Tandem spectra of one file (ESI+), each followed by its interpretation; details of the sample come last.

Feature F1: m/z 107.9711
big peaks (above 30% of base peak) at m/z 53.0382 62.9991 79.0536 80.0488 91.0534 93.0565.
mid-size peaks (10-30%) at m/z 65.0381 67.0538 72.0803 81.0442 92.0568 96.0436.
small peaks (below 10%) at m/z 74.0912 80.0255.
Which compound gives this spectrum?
Unknown. It comes off at 14.6 min.

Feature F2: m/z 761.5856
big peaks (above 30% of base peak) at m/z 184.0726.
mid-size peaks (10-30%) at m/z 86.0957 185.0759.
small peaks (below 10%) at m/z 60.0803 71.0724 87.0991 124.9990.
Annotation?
Probably PC 34:1, C42H82NO8P, as [M+H]+. What was isolated is the M+1 isotope of that ion. Confidence 0.80. It comes off at 14.6 min.

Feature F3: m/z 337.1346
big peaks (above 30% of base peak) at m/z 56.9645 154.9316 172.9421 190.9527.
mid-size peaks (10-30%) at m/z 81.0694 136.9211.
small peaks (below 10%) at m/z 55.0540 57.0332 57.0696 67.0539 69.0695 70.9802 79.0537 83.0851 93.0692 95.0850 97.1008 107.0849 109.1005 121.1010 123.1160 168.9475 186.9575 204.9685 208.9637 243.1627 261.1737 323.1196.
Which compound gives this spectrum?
Small ions: 95.0850 C7H11+, 81.0694 C6H9+, 69.0695 C5H9+, 67.0539 C5H7+, 55.0540 C4H7+. It comes off at 14.6 min.

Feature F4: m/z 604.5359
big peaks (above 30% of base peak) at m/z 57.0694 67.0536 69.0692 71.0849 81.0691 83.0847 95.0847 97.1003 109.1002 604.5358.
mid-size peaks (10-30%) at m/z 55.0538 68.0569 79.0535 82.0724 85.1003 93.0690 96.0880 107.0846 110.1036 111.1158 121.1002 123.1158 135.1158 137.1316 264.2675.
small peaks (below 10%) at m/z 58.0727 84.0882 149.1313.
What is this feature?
Small ions: 149.1313 C11H17+, 137.1316 C10H17+, 135.1158 C10H15+, 123.1158 C9H15+, 121.1002 C9H13+, 111.1158 C8H15+, 109.1002 C8H13+, 107.0846 C8H11+, 97.1003 C7H13+, 95.0847 C7H11+, 93.0690 C7H9+, 85.1003 C6H13+, 83.0847 C6H11+, 81.0691 C6H9+, 79.0535 C6H7+, 71.0849 C5H11+, 69.0692 C5H9+, 67.0536 C5H7+, 57.0694 C4H9+, 55.0538 C4H7+. It comes off at 14.6 min.

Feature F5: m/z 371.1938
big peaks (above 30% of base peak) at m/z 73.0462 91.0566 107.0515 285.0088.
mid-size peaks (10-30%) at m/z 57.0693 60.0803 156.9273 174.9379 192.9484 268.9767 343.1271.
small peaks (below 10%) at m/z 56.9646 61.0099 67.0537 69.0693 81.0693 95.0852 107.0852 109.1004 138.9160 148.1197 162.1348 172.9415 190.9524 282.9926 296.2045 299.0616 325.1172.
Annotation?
Reads as metal adduct ion. Confidence 0.94. It comes off at 14.7 min.

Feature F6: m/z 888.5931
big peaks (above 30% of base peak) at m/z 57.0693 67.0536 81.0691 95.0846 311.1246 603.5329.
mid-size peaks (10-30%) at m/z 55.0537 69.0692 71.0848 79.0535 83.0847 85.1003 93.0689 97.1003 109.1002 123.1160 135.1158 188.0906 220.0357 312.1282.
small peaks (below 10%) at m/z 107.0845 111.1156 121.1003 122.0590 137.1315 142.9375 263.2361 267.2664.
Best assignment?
Best ion formula, uncertain: C47H87NO12P+. Confidence 0.76. It comes off at 14.7 min.
Annotated peaks: 311.1246: C19H19O4+ | 267.2664: C18H35O+ | 220.0357: C7H11NO5P+ | 188.0906: C8H14NO4+ | 137.1315: C10H17+ | 135.1158: C10H15+ | 123.1160: C9H15+ | 122.0590: C7H8NO+ | 121.1003: C9H13+ | 111.1156: C8H15+ | 109.1002: C8H13+ | 107.0845: C8H11+ | 97.1003: C7H13+ | 95.0846: C7H11+ | 93.0689: C7H9+ | 85.1003: C6H13+ | 83.0847: C6H11+ | 81.0691: C6H9+ | 79.0535: C6H7+ | 71.0848: C5H11+ | 69.0692: C5H9+ | 67.0536: C5H7+ | 57.0693: C4H9+ | 55.0537: C4H7+

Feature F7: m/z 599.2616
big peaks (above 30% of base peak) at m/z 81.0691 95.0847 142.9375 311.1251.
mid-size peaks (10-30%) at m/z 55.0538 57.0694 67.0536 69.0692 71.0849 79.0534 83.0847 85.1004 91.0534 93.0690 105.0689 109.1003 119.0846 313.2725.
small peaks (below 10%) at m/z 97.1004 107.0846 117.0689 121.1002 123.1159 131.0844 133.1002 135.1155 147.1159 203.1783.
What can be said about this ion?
Small ions: 133.1002 C10H13+, 123.1159 C9H15+, 121.1002 C9H13+, 119.0846 C9H11+, 109.1003 C8H13+, 107.0846 C8H11+, 105.0689 C8H9+, 97.1004 C7H13+, 95.0847 C7H11+, 93.0690 C7H9+, 91.0534 C7H7+, 85.1004 C6H13+, 83.0847 C6H11+, 81.0691 C6H9+, 79.0534 C6H7+, 71.0849 C5H11+, 69.0692 C5H9+, 67.0536 C5H7+, 57.0694 C4H9+, 55.0538 C4H7+. It comes off at 14.7 min.

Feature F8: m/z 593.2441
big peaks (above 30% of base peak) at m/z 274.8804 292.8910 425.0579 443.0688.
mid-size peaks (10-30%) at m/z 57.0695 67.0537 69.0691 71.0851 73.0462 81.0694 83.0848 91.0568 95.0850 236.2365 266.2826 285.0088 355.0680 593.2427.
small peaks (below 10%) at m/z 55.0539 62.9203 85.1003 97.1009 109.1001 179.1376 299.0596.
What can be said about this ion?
Small ions: 109.1001 C8H13+, 97.1009 C7H13+, 95.0850 C7H11+, 85.1003 C6H13+, 83.0848 C6H11+, 81.0694 C6H9+, 71.0851 C5H11+, 69.0691 C5H9+, 67.0537 C5H7+, 57.0695 C4H9+, 55.0539 C4H7+. It comes off at 14.7 min.

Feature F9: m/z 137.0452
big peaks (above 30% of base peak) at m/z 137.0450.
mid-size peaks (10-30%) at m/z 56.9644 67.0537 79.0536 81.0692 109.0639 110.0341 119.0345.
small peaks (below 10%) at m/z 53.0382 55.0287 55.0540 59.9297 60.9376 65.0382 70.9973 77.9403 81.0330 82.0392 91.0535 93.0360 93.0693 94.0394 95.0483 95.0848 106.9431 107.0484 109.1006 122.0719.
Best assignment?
C5H5N4O+; most likely C5H4N4O as [M+H]+. No structure assigned. It comes off at 14.7 min.

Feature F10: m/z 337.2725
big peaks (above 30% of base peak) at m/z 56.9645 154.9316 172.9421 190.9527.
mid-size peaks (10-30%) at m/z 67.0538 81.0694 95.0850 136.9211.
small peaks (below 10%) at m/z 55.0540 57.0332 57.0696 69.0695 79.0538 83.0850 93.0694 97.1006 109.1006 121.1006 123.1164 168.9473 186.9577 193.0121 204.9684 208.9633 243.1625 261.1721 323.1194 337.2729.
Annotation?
Composition C21H37O3+; not identified further. Much of the strong signal is not assigned to this ion. It comes off at 14.7 min.

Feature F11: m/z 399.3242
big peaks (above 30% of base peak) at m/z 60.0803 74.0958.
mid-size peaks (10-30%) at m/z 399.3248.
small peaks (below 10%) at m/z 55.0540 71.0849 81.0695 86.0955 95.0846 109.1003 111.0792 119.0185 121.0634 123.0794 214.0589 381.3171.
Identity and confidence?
Small ions: 109.1003 C8H13+, 95.0846 C7H11+, 86.0955 C5H12N+, 74.0958 C4H12N+, 71.0849 C5H11+, 60.0803 C3H10N+. It comes off at 14.7 min.

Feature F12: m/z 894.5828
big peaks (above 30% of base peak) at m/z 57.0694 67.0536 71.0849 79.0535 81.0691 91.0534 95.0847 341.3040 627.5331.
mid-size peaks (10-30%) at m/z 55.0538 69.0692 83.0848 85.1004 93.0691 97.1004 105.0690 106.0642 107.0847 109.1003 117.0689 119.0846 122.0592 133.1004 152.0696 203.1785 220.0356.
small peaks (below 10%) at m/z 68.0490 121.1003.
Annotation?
Small ions: 152.0696 C8H10NO2+, 133.1004 C10H13+, 122.0592 C7H8NO+, 121.1003 C9H13+, 119.0846 C9H11+, 117.0689 C9H9+, 109.1003 C8H13+, 107.0847 C8H11+, 106.0642 C7H8N+, 105.0690 C8H9+, 97.1004 C7H13+, 95.0847 C7H11+, 93.0691 C7H9+, 91.0534 C7H7+, 85.1004 C6H13+, 83.0848 C6H11+, 81.0691 C6H9+, 79.0535 C6H7+, 71.0849 C5H11+, 69.0692 C5H9+, 68.0490 C4H6N+, 67.0536 C5H7+, 57.0694 C4H9+, 55.0538 C4H7+. It comes off at 14.7 min.

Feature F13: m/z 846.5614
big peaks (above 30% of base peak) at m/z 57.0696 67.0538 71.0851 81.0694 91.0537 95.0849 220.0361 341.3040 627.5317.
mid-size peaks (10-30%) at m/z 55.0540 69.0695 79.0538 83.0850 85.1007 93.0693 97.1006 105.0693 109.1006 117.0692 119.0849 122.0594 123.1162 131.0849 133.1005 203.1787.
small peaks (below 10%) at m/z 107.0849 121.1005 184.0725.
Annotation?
Probably PC 38:5;O, C46H82NO9P, as [M+Na]+. Another ion of the same compound would help confirm this. Confidence 0.71. It comes off at 14.7 min.
Annotated peaks: 627.5317: C41H71O4+ | 203.1787: C15H23+ | 133.1005: C10H13+ | 131.0849: C10H11+ | 123.1162: C9H15+ | 122.0594: C7H8NO+ | 121.1005: C9H13+ | 119.0849: C9H11+ | 117.0692: C9H9+ | 109.1006: C8H13+ | 107.0849: C8H11+ | 105.0693: C8H9+ | 97.1006: C7H13+ | 95.0849: C7H11+ | 93.0693: C7H9+ | 91.0537: C7H7+ | 85.1007: C6H13+ | 83.0850: C6H11+ | 81.0694: C6H9+ | 79.0538: C6H7+ | 71.0851: C5H11+ | 69.0695: C5H9+ | 67.0538: C5H7+ | 57.0696: C4H9+ | 55.0540: C4H7+

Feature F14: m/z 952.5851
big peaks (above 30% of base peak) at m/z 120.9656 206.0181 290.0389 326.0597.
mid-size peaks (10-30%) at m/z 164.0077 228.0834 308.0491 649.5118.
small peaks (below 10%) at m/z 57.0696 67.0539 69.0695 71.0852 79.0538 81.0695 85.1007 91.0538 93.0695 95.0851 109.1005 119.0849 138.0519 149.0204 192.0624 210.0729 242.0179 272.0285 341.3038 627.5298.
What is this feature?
[M+Na]+ of C49H88NO13P; a weak lead is CCCCCC=CCC=CCC=CCC=CCCCC(=O)OC(COC(=O)CCCCCCCCCCCCCCCCC)COP(=O)(O)OCCNCC1(O)OCC(O)C(O)C1O or something close to it. Confidence 0.52. It comes off at 14.8 min.
Annotated peaks: 341.3038: C21H41O3+ | 326.0597: C8H18NNaO9P+ | 308.0491: C8H16NNaO8P+ | 290.0389: C8H14NNaO7P+ | 242.0179: C7H10NNaO5P+ | 228.0834: C8H15NNaO5+ | 210.0729: C8H13NNaO4+ | 206.0181: C4H10NNaO5P+ | 192.0624: C8H11NNaO3+ | 164.0077: C2H8NNaO4P+ | 95.0851: C7H11+ | 91.0538: C7H7+ | 81.0695: C6H9+ | 71.0852: C5H11+ | 67.0539: C5H7+ | 57.0696: C4H9+
Structure candidates for C49H88NO13P [M+Na]+, most likely first: CCCCCC=CCC=CCC=CCC=CCCCC(=O)OC(COC(=O)CCCCCCCCCCCCCCCCC)COP(=O)(O)OCCNCC1(O)OCC(O)C(O)C1O, p=36% | CCCCCC=CCC=CCC=CCC=CCCCCCC(=O)OC(COC(=O)CCCCCCCCCCCCCCC)COP(=O)(O)OCCNCC1(O)OCC(O)C(O)C1O, p=3% | other, p=61%

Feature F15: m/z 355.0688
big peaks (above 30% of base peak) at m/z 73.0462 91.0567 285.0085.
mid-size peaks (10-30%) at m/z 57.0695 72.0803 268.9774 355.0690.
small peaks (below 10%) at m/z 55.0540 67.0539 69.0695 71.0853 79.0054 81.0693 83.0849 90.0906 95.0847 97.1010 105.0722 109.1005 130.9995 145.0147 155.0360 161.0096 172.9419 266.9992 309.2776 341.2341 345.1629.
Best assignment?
Reads as metal adduct ion. Confidence 0.97. It comes off at 14.8 min.

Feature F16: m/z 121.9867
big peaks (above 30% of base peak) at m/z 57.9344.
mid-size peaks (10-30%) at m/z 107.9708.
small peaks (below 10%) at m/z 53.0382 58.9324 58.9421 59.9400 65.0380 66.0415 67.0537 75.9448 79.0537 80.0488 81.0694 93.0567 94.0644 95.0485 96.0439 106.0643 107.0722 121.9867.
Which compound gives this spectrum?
No confident match or formula. It comes off at 14.8 min.

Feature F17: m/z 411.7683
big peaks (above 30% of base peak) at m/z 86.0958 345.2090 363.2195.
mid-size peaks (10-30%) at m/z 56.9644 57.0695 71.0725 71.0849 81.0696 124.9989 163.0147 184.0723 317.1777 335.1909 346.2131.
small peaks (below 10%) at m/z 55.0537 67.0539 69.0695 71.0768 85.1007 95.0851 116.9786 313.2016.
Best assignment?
Small ions: 95.0851 C7H11+, 86.0958 C5H12N+, 85.1007 C6H13+, 81.0696 C6H9+, 71.0849 C5H11+, 69.0695 C5H9+, 67.0539 C5H7+, 57.0695 C4H9+, 55.0537 C4H7+. It comes off at 14.8 min.

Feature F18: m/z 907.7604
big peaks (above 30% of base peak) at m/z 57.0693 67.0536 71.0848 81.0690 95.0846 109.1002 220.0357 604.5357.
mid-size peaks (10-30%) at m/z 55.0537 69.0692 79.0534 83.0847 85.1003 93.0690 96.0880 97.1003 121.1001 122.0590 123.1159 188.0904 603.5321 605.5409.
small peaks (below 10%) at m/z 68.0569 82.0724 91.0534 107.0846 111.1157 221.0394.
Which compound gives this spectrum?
Small ions: 123.1159 C9H15+, 122.0590 C7H8NO+, 121.1001 C9H13+, 111.1157 C8H15+, 109.1002 C8H13+, 107.0846 C8H11+, 97.1003 C7H13+, 95.0846 C7H11+, 93.0690 C7H9+, 91.0534 C7H7+, 85.1003 C6H13+, 83.0847 C6H11+, 81.0690 C6H9+, 79.0534 C6H7+, 71.0848 C5H11+, 69.0692 C5H9+, 67.0536 C5H7+, 57.0693 C4H9+, 55.0537 C4H7+. It comes off at 14.8 min.

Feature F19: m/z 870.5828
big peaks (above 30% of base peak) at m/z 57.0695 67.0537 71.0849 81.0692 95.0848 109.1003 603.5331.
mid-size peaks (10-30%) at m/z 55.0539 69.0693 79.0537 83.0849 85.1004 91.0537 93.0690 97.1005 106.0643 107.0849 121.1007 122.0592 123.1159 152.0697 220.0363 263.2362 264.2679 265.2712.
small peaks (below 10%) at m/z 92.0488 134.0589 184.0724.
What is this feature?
Best ion formula, uncertain: C47H85NO11P+. Another ion of the same compound would help confirm this. Confidence 0.72. It comes off at 14.8 min.
Annotated peaks: 603.5331: C42H69NO+• | 220.0363: C7H11NO5P+ | 184.0724: C5H15NO4P+ | 152.0697: C8H10NO2+ | 134.0589: C8H8NO+ | 123.1159: C9H15+ | 122.0592: C7H8NO+ | 121.1007: C9H13+ | 109.1003: C8H13+ | 107.0849: C8H11+ | 106.0643: C7H8N+ | 97.1005: C7H13+ | 95.0848: C7H11+ | 93.0690: C7H9+ | 92.0488: C6H6N+ | 91.0537: C7H7+ | 85.1004: C6H13+ | 83.0849: C6H11+ | 81.0692: C6H9+ | 79.0537: C6H7+ | 71.0849: C5H11+ | 69.0693: C5H9+ | 67.0537: C5H7+ | 57.0695: C4H9+ | 55.0539: C4H7+

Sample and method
Acquired on: Orbitrap Fusion Lumos
This injection: run type: blank; method: C18 HSS T3, positive mode
Title: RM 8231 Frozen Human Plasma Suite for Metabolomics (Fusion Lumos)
